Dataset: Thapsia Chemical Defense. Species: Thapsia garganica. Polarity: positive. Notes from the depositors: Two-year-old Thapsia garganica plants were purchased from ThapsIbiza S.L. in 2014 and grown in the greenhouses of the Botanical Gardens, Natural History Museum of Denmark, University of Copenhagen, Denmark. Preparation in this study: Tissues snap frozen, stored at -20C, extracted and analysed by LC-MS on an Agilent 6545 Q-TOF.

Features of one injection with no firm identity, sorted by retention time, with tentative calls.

dict(Id="S1", Precursor=327.1585, PrecursorCharge="1+", RtS=149, peak_list=[(197.1326, 999, "C15H17+"), (223.1111, 825, "C16H15O+"), (271.1689, 251, "C18H23O2+"), (195.1163, 119, "C15H15+"), (239.1429, 101, "C17H19O+"), (327.1601, 71, "precursor"), (257.1534, 68, "C17H21O2+"), (255.1370, 49, "C17H19O2+"), (299.1636, 44, "C19H23O3+"), (224.1154, 44)])
Tentative composition C20H23O4+. (p = 0.87)

dict(Id="S2", Precursor=706.3583, PrecursorCharge="1+", RtS=154, peak_list=[(362.1965, 999, "C20H28NO5+"), (345.1697, 356, "C20H25O5+"), (313.1435, 241, "C19H21O4+"), (299.1640, 128, "C19H23O3+"), (285.1484, 74, "C18H21O3+"), (327.1596, 52, "C20H23O4+"), (273.1852, 46, "C18H25O2+"), (269.1160, 45, "C17H17O3+"), (317.1744, 31), (271.1690, 30)])
Likely formula C20H24O5 ([2M+NH4]+, ion C40H52NO10+). Another ion of the same compound would help confirm this. (p = 0.75)

dict(Id="S3", Precursor=1039.4497, PrecursorCharge="1+", RtS=156, peak_list=[(371.1458, 999), (195.0777, 515, "C12H12NaO+"), (531.2192, 214), (471.1981, 137), (283.0934, 91), (111.0412, 91, "C4H8NaO2+"), (239.1034, 89, "C14H16NaO2+"), (111.0049, 70, "C3H4NaO3+"), (372.1487, 43), (283.1284, 39)])
Tentative composition C52H72NaO20+. (p = 0.54).
Structure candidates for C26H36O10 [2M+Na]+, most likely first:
24% Nortrilobolide, CC=C(C)C(=O)OC1CC2C(=C1C)C1OC(=O)C(C)(O)C1(O)C(OC(=O)CCC)CC2(C)OC(C)=O
76% something else

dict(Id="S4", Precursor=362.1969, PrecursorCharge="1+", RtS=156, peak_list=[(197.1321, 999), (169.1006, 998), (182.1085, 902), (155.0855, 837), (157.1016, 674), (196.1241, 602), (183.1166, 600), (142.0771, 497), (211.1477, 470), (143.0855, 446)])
Probably not a sample metabolite as such: calcium adduct ion, CaC16H34O6+. (p = 0.69)

dict(Id="S5", Precursor=509.2376, PrecursorCharge="1+", RtS=156, peak_list=[(83.0492, 999, "C5H7O+"), (173.0962, 748, "C12H13O+"), (261.1124, 640, "C15H17O4+"), (279.1227, 592, "C15H19O5+"), (243.1012, 356, "C15H15O3+"), (233.1165, 334, "C14H17O3+"), (145.1013, 300, "C11H13+"), (215.1061, 266, "C14H15O2+"), (349.1644, 246, "C19H25O6+"), (171.0797, 237, "C12H11O+")])
[M+H]+ of C26H36O10; best candidate, uncertain: Nortrilobolide, CC=C(C)C(=O)OC1CC2C(=C1C)C1OC(=O)C(C)(O)C1(O)C(OC(=O)CCC)CC2(C)OC(C)=O. (p = 0.54).
Structure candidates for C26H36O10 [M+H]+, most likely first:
54% Nortrilobolide, CC=C(C)C(=O)OC1CC2C(=C1C)C1OC(=O)C(C)(O)C1(O)C(OC(=O)CCC)CC2(C)OC(C)=O
46% something else

dict(Id="S6", Precursor=605.2561, PrecursorCharge="1+", RtS=157, peak_list=[(231.1011, 999, "C14H15O3+"), (189.0906, 474, "C12H13O2+"), (255.0987, 438), (253.0830, 435), (203.1058, 367, "C13H15O2+"), (161.0947, 366, "C11H13O+"), (277.1080, 300, "C15H17O5+"), (185.0953, 296, "C13H13O+"), (341.1338, 282), (43.0173, 271, "C2H3O+")])
Tentative composition C31H41O12+. A better scan would help confirm this. (p = 0.63)

dict(Id="S7", Precursor=463.2335, PrecursorCharge="1+", RtS=158, peak_list=[(231.1009, 999, "C14H15O3+"), (349.1650, 838, "C19H25O6+"), (173.0967, 548, "C12H13O+"), (347.1472, 512, "C19H23O6+"), (319.1541, 469, "C18H23O5+"), (365.1591, 420, "C19H25O7+"), (215.1073, 417, "C14H15O2+"), (71.0497, 396, "C4H7O+"), (99.0801, 383, "C6H11O+"), (213.0891, 377, "C14H13O2+")])
Tentative composition C25H35O8+. (p = 0.57)

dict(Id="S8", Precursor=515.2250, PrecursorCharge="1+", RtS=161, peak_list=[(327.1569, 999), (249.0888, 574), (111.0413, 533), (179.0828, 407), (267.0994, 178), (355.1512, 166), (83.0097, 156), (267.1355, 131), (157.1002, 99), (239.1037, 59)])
Candidate ion formulas, none certain: C26H36NaO9+ (score 0.30, explains 91%). Small ions: 157.1002 C12H13+.

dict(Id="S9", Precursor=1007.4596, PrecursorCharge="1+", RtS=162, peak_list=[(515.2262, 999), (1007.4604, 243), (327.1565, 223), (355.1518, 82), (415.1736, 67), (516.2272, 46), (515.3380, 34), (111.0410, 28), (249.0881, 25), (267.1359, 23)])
Tentative composition C52H72NaO18+. (p = 0.85)

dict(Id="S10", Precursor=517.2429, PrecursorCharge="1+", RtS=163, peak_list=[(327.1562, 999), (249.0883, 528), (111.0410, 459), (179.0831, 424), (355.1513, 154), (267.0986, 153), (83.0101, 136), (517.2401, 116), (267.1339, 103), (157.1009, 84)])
Tentative composition C28H37O9+. A better scan would help confirm this. Much of the strong signal is not assigned to this ion.

dict(Id="S11", Precursor=512.2853, PrecursorCharge="1+", RtS=165, peak_list=[(157.1008, 999, "C12H13+"), (171.1163, 525, "C13H15+"), (133.1005, 380, "C10H13+"), (156.0925, 310, "C12H12+•"), (142.0771, 272, "C11H10+•"), (227.1061, 195, "C15H15O2+"), (199.1113, 178, "C14H15O+"), (43.0174, 176, "C2H3O+"), (175.1112, 134, "C12H15O+"), (245.1167, 120, "C15H17O3+")])
Likely formula C26H38O9 ([M+NH4]+, ion C26H42NO9+). (p = 0.78)

dict(Id="S12", Precursor=399.1784, PrecursorCharge="1+", RtS=167, peak_list=[(262.0448, 999), (203.0314, 203, "C9H8NaO4+"), (399.1782, 122, "precursor"), (263.0518, 77, "C11H12NaO6+"), (234.0497, 14)])
Tentative composition C21H28NaO6+. (p = 0.51)

dict(Id="S13", Precursor=377.1958, PrecursorCharge="1+", RtS=169, peak_list=[(137.1320, 999, "C10H17+"), (81.0696, 355, "C6H9+"), (181.0493, 223, "C9H9O4+"), (95.0852, 200, "C7H11+"), (139.0388, 166, "C7H7O3+"), (285.1481, 135, "C18H21O3+"), (211.1481, 83, "C16H19+"), (57.0694, 76, "C4H9+"), (135.1163, 69, "C10H15+"), (257.1528, 64, "C17H21O2+")])
Tentative composition C21H29O6+. (p = 0.56)

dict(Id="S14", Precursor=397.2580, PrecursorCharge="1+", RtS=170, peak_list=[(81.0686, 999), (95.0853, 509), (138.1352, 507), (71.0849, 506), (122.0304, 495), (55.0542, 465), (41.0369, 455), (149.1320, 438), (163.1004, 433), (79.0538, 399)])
Tentative composition C22H37O6+. Much of the strong signal is not assigned to this ion.

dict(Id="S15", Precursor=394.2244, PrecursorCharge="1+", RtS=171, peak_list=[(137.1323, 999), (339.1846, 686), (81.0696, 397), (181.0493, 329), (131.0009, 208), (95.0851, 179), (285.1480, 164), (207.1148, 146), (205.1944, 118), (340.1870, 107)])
Small ions: 137.1323 C10H17+, 95.0851 C7H11+, 81.0696 C6H9+.
